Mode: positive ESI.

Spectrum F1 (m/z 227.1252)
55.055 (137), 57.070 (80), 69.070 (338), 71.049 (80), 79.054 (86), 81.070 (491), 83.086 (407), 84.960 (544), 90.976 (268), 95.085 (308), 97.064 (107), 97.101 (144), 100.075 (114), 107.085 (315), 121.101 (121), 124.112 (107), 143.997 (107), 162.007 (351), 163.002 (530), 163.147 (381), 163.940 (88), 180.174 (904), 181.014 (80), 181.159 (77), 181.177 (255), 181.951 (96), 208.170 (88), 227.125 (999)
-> C10H20NaO4+; most likely C10H20O4 as [M+Na]+. No structure assigned. Elutes at 5.4 min.

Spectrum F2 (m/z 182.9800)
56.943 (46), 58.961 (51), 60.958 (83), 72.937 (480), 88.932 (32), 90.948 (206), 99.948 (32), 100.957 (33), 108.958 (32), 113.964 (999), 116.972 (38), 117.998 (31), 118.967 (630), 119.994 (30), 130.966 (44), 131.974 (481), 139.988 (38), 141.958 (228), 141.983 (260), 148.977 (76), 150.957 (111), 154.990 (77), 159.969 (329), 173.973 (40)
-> Likely inorganic or metal-containing ion. Elutes at 5.7 min.

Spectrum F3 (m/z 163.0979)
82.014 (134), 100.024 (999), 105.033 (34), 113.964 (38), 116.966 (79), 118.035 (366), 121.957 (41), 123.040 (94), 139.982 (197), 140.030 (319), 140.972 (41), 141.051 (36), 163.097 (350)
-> Ion formula probably C8H11N4+. This spectrum alone may not be enough to confirm it. Much of the strong signal is not assigned to this ion. Elutes at 5.9 min.

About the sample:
Source given for the study: food fermentation metagenome
Instrument: Q Exactive
Preparation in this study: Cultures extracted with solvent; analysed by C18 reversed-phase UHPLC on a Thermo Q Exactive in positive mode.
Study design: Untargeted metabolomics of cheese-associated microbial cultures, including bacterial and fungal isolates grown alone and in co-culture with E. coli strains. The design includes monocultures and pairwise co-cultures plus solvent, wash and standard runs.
Method: C18 RP-UHPLC positive, Q Exactive
Study: cheese cultures - Jan 2018
Repository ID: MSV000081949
